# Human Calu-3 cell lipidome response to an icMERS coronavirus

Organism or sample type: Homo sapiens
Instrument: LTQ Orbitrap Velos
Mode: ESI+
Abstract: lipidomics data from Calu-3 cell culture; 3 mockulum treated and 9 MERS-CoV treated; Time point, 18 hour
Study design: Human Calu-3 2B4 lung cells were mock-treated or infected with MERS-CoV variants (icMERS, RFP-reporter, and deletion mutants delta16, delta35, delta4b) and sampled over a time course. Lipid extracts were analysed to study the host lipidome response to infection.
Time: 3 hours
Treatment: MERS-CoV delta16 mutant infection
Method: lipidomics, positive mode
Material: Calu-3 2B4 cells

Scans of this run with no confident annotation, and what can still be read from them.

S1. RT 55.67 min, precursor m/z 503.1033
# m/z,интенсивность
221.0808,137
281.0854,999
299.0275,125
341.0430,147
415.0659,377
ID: Reads as siloxane background ion. A better scan would help confirm this. (p = 0.93)

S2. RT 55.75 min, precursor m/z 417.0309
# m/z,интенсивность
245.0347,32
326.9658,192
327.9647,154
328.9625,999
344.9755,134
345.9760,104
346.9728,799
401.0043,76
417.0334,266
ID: Reads as inorganic or metal-containing ion. (p = 0.80)

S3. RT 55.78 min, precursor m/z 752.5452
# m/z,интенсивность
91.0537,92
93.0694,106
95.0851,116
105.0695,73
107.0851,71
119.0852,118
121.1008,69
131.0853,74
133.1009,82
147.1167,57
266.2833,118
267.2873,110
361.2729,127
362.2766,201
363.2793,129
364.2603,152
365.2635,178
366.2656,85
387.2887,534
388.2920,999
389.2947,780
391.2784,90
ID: By mass alone: 133.1009 C10H13+, 131.0853 C10H11+, 119.0852 C9H11+, 107.0851 C8H11+, 105.0695 C8H9+, 95.0851 C7H11+, 93.0694 C7H9+, 91.0537 C7H7+.
